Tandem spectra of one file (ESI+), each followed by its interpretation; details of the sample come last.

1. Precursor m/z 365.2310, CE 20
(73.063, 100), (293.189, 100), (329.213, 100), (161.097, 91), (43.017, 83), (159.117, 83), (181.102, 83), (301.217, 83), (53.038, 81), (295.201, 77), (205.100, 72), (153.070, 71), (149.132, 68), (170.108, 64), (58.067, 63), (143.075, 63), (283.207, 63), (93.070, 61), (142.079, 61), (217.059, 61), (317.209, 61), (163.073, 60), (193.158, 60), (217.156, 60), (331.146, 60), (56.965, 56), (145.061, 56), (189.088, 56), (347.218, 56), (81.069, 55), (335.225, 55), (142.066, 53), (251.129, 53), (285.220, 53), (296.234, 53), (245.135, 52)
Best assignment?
Tentative composition C21H33O5+. It comes off at 9.2 min.

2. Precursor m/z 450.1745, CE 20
(274.144, 100), (223.168, 39) C14H23O2+, (43.054, 27) C3H7+, (241.181, 24) C17H23N+•, (275.146, 18), (139.112, 17) C9H15O+, (189.054, 15) C11H9O3+, (187.148, 13) C14H19+, (119.086, 12) C9H11+, (55.054, 12) C4H7+, (61.039, 12), (115.054, 11) C9H7+, (161.061, 11), (135.081, 11) C9H11O+, (255.208, 11), (41.038, 10) C3H5+, (53.039, 9) C4H5+, (110.060, 8) C6H8NO+, (82.029, 8) C4H4NO+, (226.121, 7), (105.077, 7), (141.090, 7) C8H13O2+, (177.162, 7), (195.140, 7), (273.146, 7), (351.151, 7), (156.915, 6), (171.044, 6) C11H7O2+, (239.166, 6), (278.040, 6), (209.092, 6), (104.056, 6), (197.181, 6), (113.096, 6) C7H13O+, (213.164, 6) C16H21+, (107.047, 6)
What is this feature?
Tentative composition C22H28NO9+. It comes off at 9.2 min.

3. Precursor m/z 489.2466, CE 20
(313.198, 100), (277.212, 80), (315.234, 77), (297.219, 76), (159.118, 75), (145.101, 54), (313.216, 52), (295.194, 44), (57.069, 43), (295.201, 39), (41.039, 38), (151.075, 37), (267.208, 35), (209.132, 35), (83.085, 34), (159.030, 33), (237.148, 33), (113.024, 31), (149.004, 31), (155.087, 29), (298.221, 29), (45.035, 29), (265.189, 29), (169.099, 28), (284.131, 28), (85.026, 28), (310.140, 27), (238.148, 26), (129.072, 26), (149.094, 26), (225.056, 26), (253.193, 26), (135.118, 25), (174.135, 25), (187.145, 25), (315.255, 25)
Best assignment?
Tentative composition C27H37O8+. It comes off at 9.2 min.

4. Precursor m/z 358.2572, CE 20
(358.258, 100) precursor, (137.132, 26) C10H17+, (155.143, 24) C10H19O+, (60.080, 17) C3H10N+, (81.069, 11) C6H9+, (299.187, 6), (67.054, 6) C5H7+, (144.101, 4) C7H14NO2+, (145.050, 4) C6H9O4+, (85.028, 3) C4H5O2+, (156.146, 3), (300.189, 3), (138.136, 3), (179.144, 2), (95.084, 2), (96.088, 1), (215.161, 1), (123.117, 1) C9H15+, (77.021, 1), (68.059, 1), (43.054, 1) C3H7+, (44.049, 1) C2H6N+, (211.146, 1) C16H19+, (108.088, 1), (298.899, 1), (133.102, 1), (136.075, 1), (111.043, 1), (146.105, 1), (189.127, 1), (221.063, 1), (157.150, 1), (181.032, 1), (241.116, 1), (113.034, 1), (339.125, 1)
Which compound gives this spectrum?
Tentatively the lipid CAR 12:1;O (C19H35NO5, [M+H]+). It comes off at 9.2 min.

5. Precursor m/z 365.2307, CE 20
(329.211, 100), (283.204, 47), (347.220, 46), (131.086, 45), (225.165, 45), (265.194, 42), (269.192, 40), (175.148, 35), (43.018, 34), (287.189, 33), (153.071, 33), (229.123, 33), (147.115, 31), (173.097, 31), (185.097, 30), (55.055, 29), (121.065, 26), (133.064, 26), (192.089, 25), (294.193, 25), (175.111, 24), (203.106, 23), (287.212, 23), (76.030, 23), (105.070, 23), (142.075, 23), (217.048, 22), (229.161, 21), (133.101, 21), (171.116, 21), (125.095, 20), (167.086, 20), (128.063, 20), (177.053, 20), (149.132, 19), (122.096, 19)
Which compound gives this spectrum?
The ion is C21H33O5+. It comes off at 9.2 min.

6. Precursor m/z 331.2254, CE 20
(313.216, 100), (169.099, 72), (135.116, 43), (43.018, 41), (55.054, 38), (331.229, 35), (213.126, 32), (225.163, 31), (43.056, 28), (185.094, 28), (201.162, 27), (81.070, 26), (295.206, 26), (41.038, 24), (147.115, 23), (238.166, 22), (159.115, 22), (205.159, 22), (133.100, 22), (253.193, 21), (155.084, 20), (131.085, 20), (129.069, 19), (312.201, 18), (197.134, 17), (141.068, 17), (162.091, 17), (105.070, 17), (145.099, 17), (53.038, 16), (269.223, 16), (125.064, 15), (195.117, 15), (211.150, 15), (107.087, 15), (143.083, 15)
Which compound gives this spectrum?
The ion is C21H31O3+. It comes off at 9.2 min.

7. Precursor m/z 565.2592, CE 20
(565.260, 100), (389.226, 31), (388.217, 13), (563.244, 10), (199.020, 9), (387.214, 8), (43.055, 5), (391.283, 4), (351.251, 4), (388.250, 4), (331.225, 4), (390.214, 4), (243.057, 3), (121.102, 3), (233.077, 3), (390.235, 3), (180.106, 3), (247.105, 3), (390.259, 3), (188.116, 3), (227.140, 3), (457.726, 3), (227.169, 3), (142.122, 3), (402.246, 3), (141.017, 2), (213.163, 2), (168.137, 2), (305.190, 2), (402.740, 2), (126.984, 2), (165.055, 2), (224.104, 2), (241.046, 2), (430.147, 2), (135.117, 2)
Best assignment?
Tentative composition C27H42NaO11+. It comes off at 9.2 min.

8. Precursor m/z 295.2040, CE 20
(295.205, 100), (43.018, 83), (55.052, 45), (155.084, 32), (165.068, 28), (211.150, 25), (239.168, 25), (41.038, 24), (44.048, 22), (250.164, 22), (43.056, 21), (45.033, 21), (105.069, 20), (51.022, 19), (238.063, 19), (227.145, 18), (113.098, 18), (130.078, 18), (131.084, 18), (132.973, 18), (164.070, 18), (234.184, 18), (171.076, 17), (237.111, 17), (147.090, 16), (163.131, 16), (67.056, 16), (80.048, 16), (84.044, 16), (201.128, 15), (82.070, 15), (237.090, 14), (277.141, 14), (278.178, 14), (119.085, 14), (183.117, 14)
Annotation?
Tentative composition C21H27O+. May be an in-source fragment. Some main peaks are unassigned, so the spectrum may be mixed. It comes off at 9.2 min.

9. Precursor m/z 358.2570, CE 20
(358.258, 100) precursor, (155.142, 22) C10H19O+, (137.131, 21) C10H17+, (60.080, 20) C3H10N+, (299.184, 9) C16H27O5+ loss of C3H9N, (144.101, 5) C7H14NO2+, (95.085, 4) C7H11+, (81.069, 3) C6H9+, (156.147, 3), (145.050, 2), (85.029, 2) C4H5O2+, (138.136, 2), (282.177, 1), (105.069, 1) C8H9+, (321.224, 1), (300.185, 1), (205.085, 1), (43.018, 1), (121.066, 1), (71.049, 1), (95.096, 1), (97.065, 1), (205.052, 1), (58.066, 1), (41.038, 1), (197.153, 1), (146.052, 1), (172.074, 1), (342.087, 1), (161.132, 1)
What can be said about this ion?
Tentatively the lipid CAR 12:1;O (C19H35NO5, [M+H]+). It comes off at 9.2 min.

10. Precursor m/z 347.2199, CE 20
(347.220, 100) precursor, (329.208, 40), (43.018, 24) C2H3O+, (145.100, 20) C11H13+, (311.200, 19) C21H27O2+ loss of 2 H2O, (105.070, 17) C8H9+, (175.111, 15) C12H15O+, (330.212, 14), (149.131, 14) C11H17+, (55.054, 14) C4H7+, (243.172, 13) C17H23O+, (283.205, 12) C20H27O+ loss of CH2O2 + H2O, (293.189, 12) C21H25O+ loss of 3 H2O, (269.189, 12) C19H25O+ loss of C2H6O3, (159.081, 11), (169.097, 11), (147.117, 11) C11H15+, (161.094, 10), (209.131, 10), (225.161, 10), (301.216, 10) C20H29O2+ loss of CH2O2, (171.117, 9) C13H15+, (131.085, 9) C10H11+, (43.055, 9) C3H7+, (107.083, 9), (135.115, 9), (143.085, 9) C11H11+, (159.115, 9), (67.053, 8) C5H7+, (287.199, 8) C19H27O2+ loss of C2H4O2, (144.091, 8), (251.174, 8), (133.064, 8) C9H9O+, (133.100, 8) C10H13+, (155.086, 8) C12H11+, (197.131, 8)
What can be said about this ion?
Likely formula C21H30O4 ([M+H]+, ion C21H31O4+). It comes off at 9.2 min.
Ranked candidates for C21H30O4 [M+H]+: 17alpha-hydroxy-5alpha-pregnan-3,11,20-trione, CC(=O)C1(O)CCC2C3CCC4CC(=O)CCC4(C)C3C(=O)CC21C 0.12; CC12CCCC=C1CCC1C2C(=O)CC2(C)C1CCC2(O)C(=O)CO 0.12; Corticosterone, CC12CCC(=O)C=C1CCC1C2C(O)CC2(C)C(C(=O)CO)CCC12 0.03; not listed 0.73

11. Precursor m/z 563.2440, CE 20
(563.244, 100) precursor, (387.212, 93) C21H32NaO5+, (389.228, 20) C21H34NaO5+, (199.019, 15), (388.217, 14), (314.217, 7), (332.229, 5), (170.057, 4), (296.202, 4), (389.178, 4), (461.256, 4), (473.247, 4), (390.272, 4), (351.086, 4), (197.026, 3), (262.106, 3), (555.780, 3), (44.049, 3), (259.096, 3), (447.727, 3), (235.205, 3), (358.175, 3), (304.124, 3), (307.152, 3), (148.044, 3), (330.111, 3), (395.069, 3), (224.033, 3), (274.223, 3), (159.080, 3), (349.238, 3), (517.466, 3), (561.401, 3), (211.092, 3), (251.127, 3), (341.148, 3)
Annotation?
Tentative composition C27H40NaO11+. It comes off at 9.2 min.

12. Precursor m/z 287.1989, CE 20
(287.198, 100) precursor, (55.054, 93) C4H7+, (53.038, 79) C4H5+, (81.070, 67) C6H9+, (67.054, 58) C5H7+, (149.035, 52), (41.038, 51) C3H5+, (133.102, 39), (43.054, 35) C3H7+, (144.087, 35), (131.085, 33) C10H11+, (56.057, 32), (197.095, 30), (107.053, 30), (81.033, 29) C5H5O+, (69.032, 29) C4H5O+, (179.087, 29), (168.091, 28), (269.189, 28) C19H25O+ loss of H2O, (189.123, 28), (118.077, 27) C9H10+•, (44.057, 27), (71.085, 25) C5H11+, (105.070, 25) C8H9+, (143.085, 25) C11H11+, (205.120, 25), (213.166, 25), (159.116, 24) C12H15+, (259.211, 24), (45.038, 24), (129.071, 23), (145.100, 23) C11H13+, (209.128, 23), (57.035, 22), (130.073, 22), (226.144, 22)
What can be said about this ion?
Tentative composition C19H27O2+. It comes off at 9.2 min.

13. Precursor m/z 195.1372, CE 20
(83.049, 100) C5H7O+, (51.024, 53), (93.068, 53), (57.033, 45) C3H5O+, (55.053, 41), (69.069, 40) C5H9+, (43.018, 31) C2H3O+, (45.033, 31) C2H5O+, (107.086, 29) C8H11+ loss of C4H8O2, (53.038, 28) C4H5+, (41.038, 26) C3H5+, (91.054, 26) C7H7+, (160.121, 26), (109.066, 25), (77.039, 23) C6H5+, (58.064, 22), (151.038, 21), (178.077, 21), (129.068, 18), (133.102, 13), (177.055, 13), (122.059, 9)
What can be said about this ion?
Tentative composition C12H19O2+. It comes off at 9.2 min.

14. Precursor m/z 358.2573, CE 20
(358.257, 100) precursor, (137.132, 24) C10H17+, (155.142, 23) C10H19O+, (60.081, 19) C3H10N+, (299.183, 9) C16H27O5+ loss of C3H9N, (81.069, 8) C6H9+, (95.085, 7) C7H11+, (156.146, 5), (85.028, 4) C4H5O2+, (144.101, 4) C7H14NO2+, (67.054, 2) C5H7+, (300.187, 2), (216.167, 1), (197.151, 1), (145.048, 1) C6H9O4+, (82.071, 1), (138.134, 1), (71.054, 1), (217.122, 1), (148.059, 1) C5H10NO4+, (305.139, 1), (281.177, 1), (57.031, 1), (230.137, 1), (259.133, 1), (176.143, 1), (229.046, 1), (311.147, 1), (79.054, 1), (129.077, 1), (133.037, 1), (173.044, 1), (263.130, 1), (215.126, 1), (130.097, 1), (135.115, 1)
Which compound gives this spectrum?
Tentatively the lipid CAR 12:1;O (C19H35NO5, [M+H]+). It comes off at 9.2 min.

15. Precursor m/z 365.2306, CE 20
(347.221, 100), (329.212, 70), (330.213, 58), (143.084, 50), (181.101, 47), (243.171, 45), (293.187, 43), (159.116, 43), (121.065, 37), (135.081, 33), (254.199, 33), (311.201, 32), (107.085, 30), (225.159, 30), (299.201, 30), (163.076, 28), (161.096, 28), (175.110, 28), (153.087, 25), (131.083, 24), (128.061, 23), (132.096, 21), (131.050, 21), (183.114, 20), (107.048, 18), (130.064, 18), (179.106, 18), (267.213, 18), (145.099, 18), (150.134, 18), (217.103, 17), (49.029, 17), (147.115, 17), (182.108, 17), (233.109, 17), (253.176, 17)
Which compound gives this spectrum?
The ion is C21H33O5+. It comes off at 9.2 min.

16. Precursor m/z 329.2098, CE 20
(329.211, 100) precursor, (43.018, 81) C2H3O+, (55.054, 31) C4H7+, (105.069, 28) C8H9+, (293.188, 28), (41.038, 25) C3H5+, (299.198, 20), (117.070, 19) C9H9+, (143.084, 18) C11H11+, (283.206, 17), (115.053, 17) C9H7+, (43.055, 16) C3H7+, (109.102, 16), (159.081, 15) C11H11O+, (153.092, 15), (161.096, 15) C11H13O+, (61.040, 15), (169.102, 14), (201.165, 14), (45.033, 14) C2H5O+, (119.083, 13), (175.113, 13), (167.085, 12) C13H11+, (182.109, 12) C14H14+•, (273.150, 12), (133.101, 12) C10H13+, (185.094, 12) C13H13O+, (155.085, 11) C12H11+, (295.207, 11), (173.097, 11), (269.184, 11), (171.079, 11), (243.174, 10) C17H23O+ loss of C4H6O2, (44.048, 10), (165.125, 9), (241.156, 9)
What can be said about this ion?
Likely formula C21H28O3 ([M+H]+, ion C21H29O3+). It comes off at 9.2 min.
Ranked candidates for C21H28O3 [M+H]+: Nomegestrol, CC(=O)C1(O)CCC2C3C=C(C)C4=CC(=O)CCC4C3CCC21C 0.22; CC(=O)C1(O)CCC2C3C=CC4=CC(=O)CCC4(C)C3CCC21C 0.05; Segesterone, C=C1CC2C3CCC4=CC(=O)CCC4C3CCC2(C)C1(O)C(C)=O 0.04; CC(=O)C1CCC2C3CC4OCC5(CCC(=O)C=C45)C3CCC12C 0.04; not listed 0.65

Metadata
Source: Homo sapiens
Mass spectrometer: Bruker TIMS tof MS
Preparation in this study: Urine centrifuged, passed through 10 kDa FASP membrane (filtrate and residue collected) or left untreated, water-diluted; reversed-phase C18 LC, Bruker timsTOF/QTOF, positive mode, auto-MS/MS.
Material: urine
Extract: FASP residue (concentrate)
Sample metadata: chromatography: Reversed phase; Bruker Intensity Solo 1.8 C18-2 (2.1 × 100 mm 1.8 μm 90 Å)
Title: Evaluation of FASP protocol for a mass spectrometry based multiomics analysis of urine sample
